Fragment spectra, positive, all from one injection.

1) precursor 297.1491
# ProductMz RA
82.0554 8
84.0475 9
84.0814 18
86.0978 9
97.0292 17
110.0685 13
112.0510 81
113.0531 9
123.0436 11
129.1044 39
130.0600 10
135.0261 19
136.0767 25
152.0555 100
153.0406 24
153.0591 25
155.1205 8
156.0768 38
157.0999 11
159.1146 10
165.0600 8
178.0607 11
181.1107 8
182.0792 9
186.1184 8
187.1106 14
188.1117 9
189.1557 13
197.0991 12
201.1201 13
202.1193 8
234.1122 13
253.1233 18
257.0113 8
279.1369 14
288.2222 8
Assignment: By mass alone: 136.0767 C8H10NO+, 112.0510 C4H6N3O+, 97.0292 C5H5O2+, 84.0814 C5H10N+. Eluted at 105 s.

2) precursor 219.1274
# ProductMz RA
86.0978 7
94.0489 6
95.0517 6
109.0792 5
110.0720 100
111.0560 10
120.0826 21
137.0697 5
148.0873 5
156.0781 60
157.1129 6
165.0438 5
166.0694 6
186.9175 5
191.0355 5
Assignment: Not annotated. Eluted at 106 s.

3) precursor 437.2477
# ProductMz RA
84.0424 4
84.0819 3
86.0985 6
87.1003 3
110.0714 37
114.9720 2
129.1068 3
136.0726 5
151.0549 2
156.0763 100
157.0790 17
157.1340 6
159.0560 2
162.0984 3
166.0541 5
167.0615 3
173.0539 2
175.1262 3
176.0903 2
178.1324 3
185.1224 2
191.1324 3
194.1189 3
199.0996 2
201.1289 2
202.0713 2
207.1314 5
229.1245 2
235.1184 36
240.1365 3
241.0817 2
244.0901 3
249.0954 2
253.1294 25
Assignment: C20H33N6O5+; most likely C20H32N6O5 as [M+H]+. No structure assigned. Likely class: Polypeptides. This scan alone may not settle the call. Estimated probability 0.89. Eluted at 116 s.
Assigned peaks: 253.1294: C11H17N4O3+ loss of C9H16N2O2; 157.1340: C8H17N2O+; 156.0763: C6H10N3O2+; 136.0726: C3H10N3O3+; 110.0714: C5H8N3+
Possible structures for C20H32N6O5 [M+H]+ (probability): CCC(C)C(NC(=O)C(C)N)C(=O)N1CCCC1C(=O)NC(Cc1cnc[nH]1)C(=O)O (in silico) 9%; CC(C)CC(NC(=O)C(C)N)C(=O)N1CCCC1C(=O)NC(Cc1cnc[nH]1)C(=O)O (in silico) 6%; something else 85%

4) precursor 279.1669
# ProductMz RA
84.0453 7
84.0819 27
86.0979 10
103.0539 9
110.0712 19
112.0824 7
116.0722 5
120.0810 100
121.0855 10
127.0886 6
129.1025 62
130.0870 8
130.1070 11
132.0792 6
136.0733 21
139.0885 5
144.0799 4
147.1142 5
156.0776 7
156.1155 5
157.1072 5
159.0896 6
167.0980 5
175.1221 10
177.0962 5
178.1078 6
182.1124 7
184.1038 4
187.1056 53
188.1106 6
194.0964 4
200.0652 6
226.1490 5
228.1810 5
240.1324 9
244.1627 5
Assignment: By mass alone: 130.0870 C6H12NO2+, 129.1025 C6H13N2O+, 84.0453 C4H6NO+. Eluted at 124 s.

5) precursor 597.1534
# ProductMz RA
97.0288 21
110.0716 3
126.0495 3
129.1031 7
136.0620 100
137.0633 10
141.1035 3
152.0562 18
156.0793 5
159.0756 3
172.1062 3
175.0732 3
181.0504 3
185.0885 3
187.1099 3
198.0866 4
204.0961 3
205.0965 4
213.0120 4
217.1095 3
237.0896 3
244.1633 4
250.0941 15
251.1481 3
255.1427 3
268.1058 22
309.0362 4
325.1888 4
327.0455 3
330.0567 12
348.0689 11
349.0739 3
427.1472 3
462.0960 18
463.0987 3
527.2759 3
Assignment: Tentatively Nc1ncnc2c1ncn2C1OC(COP(=O)(O)OC2C(CO)OC(n3cnc4c(N)ncnc43)C2O)C(O)C1O or a related isomer (C20H25N10O10P, [M+H]+). Estimated probability 0.52. Eluted at 138 s.
Assigned peaks: 156.0793: C4H15NO3P+; 136.0620: C5H6N5+; 129.1031: C6H13N2O+; 97.0288: C5H5O2+
Possible structures for C20H25N10O10P [M+H]+ (probability): Nc1ncnc2c1ncn2C1OC(COP(=O)(O)OC2C(CO)OC(n3cnc4c(N)ncnc43)C2O)C(O)C1O 31%; Nc1ncnc2c1ncn2C1OC(COP(=O)(O)OC2C(O)C(CO)OC2n2cnc3c(N)ncnc32)C(O)C1O 10%; Nc1ncnc2c1ncn2C1OC(COP(=O)(O)OCC2OC(n3cnc4c(N)ncnc43)C(O)C2O)C(O)C1O 4%; COC1OC(n2cnc3c(N)ncnc32)C(O)C1OP(=O)(O)OCC1OC(n2cnc3c(N)ncnc32)C(O)C1O 4%; something else 51%

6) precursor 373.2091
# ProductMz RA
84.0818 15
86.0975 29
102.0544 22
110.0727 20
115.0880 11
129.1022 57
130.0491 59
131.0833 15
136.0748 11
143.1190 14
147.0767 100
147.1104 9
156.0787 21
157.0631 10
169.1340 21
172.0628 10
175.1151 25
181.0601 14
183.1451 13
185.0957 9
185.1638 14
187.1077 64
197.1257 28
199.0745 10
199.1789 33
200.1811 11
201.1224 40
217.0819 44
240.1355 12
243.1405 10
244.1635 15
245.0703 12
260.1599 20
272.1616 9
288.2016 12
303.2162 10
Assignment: Possibly a dimer of the ion at 187.1077. By mass alone: 169.1340 C9H17N2O+, 147.0767 C5H11N2O3+, 143.1190 C7H15N2O+. Eluted at 145 s.

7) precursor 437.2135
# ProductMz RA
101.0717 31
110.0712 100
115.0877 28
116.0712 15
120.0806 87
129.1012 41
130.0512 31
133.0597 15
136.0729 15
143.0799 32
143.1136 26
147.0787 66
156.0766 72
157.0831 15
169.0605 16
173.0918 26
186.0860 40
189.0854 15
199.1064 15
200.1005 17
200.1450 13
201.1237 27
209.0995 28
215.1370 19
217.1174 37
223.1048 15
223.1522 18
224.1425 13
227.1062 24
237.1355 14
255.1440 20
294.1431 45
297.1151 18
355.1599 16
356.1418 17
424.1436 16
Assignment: By mass alone: 173.0918 C7H13N2O3+, 169.0605 C7H9N2O3+, 156.0766 C6H10N3O2+, 120.0806 C8H10N+, 116.0712 C5H10NO2+, 110.0712 C5H8N3+, 101.0717 C4H9N2O+. Eluted at 146 s.

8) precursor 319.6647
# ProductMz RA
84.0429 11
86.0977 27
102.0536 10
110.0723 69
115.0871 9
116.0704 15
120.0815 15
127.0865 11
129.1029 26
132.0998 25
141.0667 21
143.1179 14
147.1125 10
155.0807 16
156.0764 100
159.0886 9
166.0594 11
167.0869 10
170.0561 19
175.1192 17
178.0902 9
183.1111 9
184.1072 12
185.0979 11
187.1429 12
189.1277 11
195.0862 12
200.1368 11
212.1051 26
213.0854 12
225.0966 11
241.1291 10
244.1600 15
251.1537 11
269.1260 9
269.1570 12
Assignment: By mass alone: 116.0704 C5H10NO2+, 115.0871 C5H11N2O+. Eluted at 146 s.

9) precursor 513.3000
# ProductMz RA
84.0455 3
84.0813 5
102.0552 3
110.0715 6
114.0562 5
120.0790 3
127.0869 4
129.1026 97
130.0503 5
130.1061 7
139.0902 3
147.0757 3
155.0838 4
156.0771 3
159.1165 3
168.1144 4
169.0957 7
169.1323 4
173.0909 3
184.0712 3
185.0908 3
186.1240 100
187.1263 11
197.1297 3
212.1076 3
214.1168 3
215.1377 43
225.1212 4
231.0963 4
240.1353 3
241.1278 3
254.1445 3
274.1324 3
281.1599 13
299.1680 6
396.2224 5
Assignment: C23H41N6O7+; most likely C23H40N6O7 as [M+H]+. No structure assigned. Estimated probability 0.79. Eluted at 149 s.
Assigned peaks: 299.1680: C8H23N6O6+; 281.1599: C12H25O7+; 186.1240: C8H16N3O2+; 168.1144: C8H14N3O+; 130.0503: C5H8NO3+; 129.1026: C6H13N2O+; 114.0562: C5H8NO2+; 110.0715: C5H8N3+; 84.0813: C5H10N+
Possible structures for C23H40N6O7 [M+H]+ (probability): CC(=O)NC(C)C(=O)NCC(=O)NC(CCCCN)C(=O)N1CCCC1C(=O)NC(C(=O)O)C(C)C (in silico) 13%; something else 87%

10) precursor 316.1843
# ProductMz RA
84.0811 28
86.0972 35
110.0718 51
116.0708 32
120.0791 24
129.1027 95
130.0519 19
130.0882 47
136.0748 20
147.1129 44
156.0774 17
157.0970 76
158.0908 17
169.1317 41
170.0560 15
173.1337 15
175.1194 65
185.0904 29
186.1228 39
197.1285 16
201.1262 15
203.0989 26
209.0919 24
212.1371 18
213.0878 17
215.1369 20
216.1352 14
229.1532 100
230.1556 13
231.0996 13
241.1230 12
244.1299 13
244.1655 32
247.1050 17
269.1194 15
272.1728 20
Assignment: C14H26N3O5+; most likely C14H25N3O5 as [M+H]+. No structure assigned. Estimated probability 0.85. Eluted at 155 s.
Assigned peaks: 244.1655: C11H22N3O3+ loss of C3H4O2; 244.1299: C10H18N3O4+ loss of C4H8O; 216.1352: C9H18N3O3+ loss of C5H8O2; 213.0878: C9H13N2O4+ loss of C5H13NO; 201.1262: C12H15N3+•; 197.1285: C10H17N2O2+ loss of C4H9NO3; 173.1337: C13H17+ loss of CH9N3O5; 170.0560: C6H8N3O3+ loss of C8H18O2; 157.0970: C7H13N2O2+ loss of C7H13NO3; 156.0774: C6H10N3O2+ loss of C8H16O3; 147.1129: C6H15N2O2+ loss of C8H11NO3; 130.0519: C8H6N2+•; 129.1027: C6H13N2O+ loss of C8H13NO4; 116.0708: C5H10NO2+; 110.0718: C5H8N3+; 86.0972: C5H12N+; 84.0811: C5H10N+

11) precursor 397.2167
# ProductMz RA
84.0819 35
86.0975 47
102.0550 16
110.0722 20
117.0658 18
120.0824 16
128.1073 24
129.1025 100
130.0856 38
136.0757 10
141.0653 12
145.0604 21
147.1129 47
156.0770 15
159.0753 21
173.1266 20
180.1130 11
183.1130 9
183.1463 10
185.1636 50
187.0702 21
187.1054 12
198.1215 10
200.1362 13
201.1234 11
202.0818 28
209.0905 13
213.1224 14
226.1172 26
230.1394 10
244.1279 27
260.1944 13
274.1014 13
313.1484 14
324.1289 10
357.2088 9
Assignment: By mass alone: 156.0770 C6H10N3O2+, 147.1129 C6H15N2O2+, 145.0604 C5H9N2O3+, 129.1025 C6H13N2O+, 128.1073 C7H14NO+, 117.0658 C4H9N2O2+, 102.0550 C4H8NO2+. Eluted at 155 s.

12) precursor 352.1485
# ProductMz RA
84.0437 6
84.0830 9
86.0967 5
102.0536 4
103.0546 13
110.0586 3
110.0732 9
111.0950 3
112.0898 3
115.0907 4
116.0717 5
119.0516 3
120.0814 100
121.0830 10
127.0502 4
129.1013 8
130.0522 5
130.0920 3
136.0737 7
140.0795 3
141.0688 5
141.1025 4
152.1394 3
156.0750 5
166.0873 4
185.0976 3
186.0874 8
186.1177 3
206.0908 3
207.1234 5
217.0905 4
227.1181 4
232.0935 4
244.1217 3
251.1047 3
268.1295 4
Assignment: Best ion formula, uncertain: C16H22N3O6+. Estimated probability 0.56. Eluted at 156 s.
Assigned peaks: 268.1295: C12H18N3O4+ loss of C4H4O2; 232.0935: C8H14N3O5+ loss of C8H8O; 186.0874: C7H12N3O3+ loss of C9H10O3; 166.0873: C9H12NO2+ loss of C7H10N2O4; 141.1025: C7H13N2O+; 120.0814: C8H10N+; 116.0717: C5H10NO2+; 103.0546: C8H7+; 86.0967: C5H12N+; 84.0437: C4H6NO+
Possible structures for C16H21N3O6 [M+H]+ (probability): Phe-Glu-Gly, NC(Cc1ccccc1)C(=O)NC(CCC(=O)O)C(=O)NCC(=O)O 15%; Phe-Gly-Glu, NC(Cc1ccccc1)C(=O)NCC(=O)NC(CCC(=O)O)C(=O)O 5%; Phe-Asp-Ala, CC(NC(=O)C(CC(=O)O)NC(=O)C(N)Cc1ccccc1)C(=O)O 4%; something else 76%

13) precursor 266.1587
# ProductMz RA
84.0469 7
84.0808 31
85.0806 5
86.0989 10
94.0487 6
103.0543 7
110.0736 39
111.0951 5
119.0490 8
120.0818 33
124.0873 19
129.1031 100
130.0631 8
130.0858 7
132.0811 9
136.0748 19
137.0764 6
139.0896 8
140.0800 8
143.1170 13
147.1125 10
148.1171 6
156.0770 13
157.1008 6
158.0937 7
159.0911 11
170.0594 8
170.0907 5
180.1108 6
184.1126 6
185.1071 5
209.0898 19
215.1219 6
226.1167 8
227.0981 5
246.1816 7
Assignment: By mass alone: 156.0770 C6H10N3O2+, 147.1125 C6H15N2O2+, 132.0811 C9H10N+, 129.1031 C6H13N2O+, 124.0873 C6H10N3+, 103.0543 C8H7+, 84.0808 C5H10N+. Eluted at 158 s.

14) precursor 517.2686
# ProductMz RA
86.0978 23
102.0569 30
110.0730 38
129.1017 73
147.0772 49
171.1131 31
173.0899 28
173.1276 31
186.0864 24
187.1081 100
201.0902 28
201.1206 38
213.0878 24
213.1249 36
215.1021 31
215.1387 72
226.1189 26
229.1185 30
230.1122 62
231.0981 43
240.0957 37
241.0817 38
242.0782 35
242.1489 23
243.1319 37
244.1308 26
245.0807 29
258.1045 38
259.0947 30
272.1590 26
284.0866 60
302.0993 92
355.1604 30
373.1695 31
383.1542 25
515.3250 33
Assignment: By mass alone: 171.1131 C8H15N2O2+, 147.0772 C5H11N2O3+. Eluted at 159 s.

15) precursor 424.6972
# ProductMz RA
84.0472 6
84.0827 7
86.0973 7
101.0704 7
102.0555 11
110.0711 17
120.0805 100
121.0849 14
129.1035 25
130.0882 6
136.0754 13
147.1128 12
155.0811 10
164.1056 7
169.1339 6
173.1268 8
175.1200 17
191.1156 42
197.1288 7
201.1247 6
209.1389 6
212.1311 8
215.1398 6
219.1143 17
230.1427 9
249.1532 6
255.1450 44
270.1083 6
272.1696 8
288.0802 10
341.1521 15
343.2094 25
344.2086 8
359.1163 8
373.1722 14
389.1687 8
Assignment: By mass alone: 169.1339 C9H17N2O+, 147.1128 C6H15N2O2+, 120.0805 C8H10N+, 110.0711 C5H8N3+, 102.0555 C4H8NO2+, 86.0973 C5H12N+. Eluted at 161 s.

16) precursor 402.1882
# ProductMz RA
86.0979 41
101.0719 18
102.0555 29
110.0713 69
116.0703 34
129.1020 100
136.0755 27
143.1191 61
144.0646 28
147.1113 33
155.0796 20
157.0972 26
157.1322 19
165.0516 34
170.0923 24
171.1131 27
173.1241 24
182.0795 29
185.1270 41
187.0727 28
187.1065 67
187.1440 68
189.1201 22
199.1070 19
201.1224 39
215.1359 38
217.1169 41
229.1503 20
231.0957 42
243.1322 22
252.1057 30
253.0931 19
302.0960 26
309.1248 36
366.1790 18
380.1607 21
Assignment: By mass alone: 171.1131 C8H15N2O2+, 170.0923 C7H12N3O2+, 116.0703 C5H10NO2+, 110.0713 C5H8N3+, 102.0555 C4H8NO2+, 101.0719 C4H9N2O+. Eluted at 164 s.

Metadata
Sample origin: Mus musculus
Instrument: maXis 4G
Study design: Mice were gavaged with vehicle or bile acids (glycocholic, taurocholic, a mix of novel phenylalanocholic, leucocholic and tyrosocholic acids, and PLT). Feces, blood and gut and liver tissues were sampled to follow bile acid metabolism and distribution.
Extract: methanol-water (7:3)
Material: duodenum
Treatment: vehicle
Study: Bile acids gavage experiment
